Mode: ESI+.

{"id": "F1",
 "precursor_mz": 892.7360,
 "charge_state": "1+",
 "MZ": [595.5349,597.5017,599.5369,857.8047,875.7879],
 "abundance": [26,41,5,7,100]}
Tentative composition C57H98NO6+. This scan alone may not settle the call. Much of the strong signal is not assigned to this ion. RT = 26.0 min

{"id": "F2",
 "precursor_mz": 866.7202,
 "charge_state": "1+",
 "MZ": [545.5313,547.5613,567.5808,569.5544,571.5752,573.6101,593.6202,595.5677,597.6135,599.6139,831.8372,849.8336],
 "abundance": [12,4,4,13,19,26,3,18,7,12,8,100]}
Tentative composition C55H96NO6+. This scan alone may not settle the call. RT = 26.1 min

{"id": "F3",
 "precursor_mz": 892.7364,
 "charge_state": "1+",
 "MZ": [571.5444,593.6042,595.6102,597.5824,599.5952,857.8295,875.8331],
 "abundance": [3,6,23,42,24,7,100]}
Tentative composition C57H98NO6+. Much of the strong signal is not assigned to this ion. RT = 26.2 min

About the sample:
Sample origin: Homo sapiens
Acquired on: LTQ Velos ETD
Study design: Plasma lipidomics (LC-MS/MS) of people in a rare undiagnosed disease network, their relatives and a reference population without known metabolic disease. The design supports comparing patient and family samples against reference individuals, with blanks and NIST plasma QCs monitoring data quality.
Method: LC-MS/MS lipidomics positive mode
Material: blood plasma
Clinical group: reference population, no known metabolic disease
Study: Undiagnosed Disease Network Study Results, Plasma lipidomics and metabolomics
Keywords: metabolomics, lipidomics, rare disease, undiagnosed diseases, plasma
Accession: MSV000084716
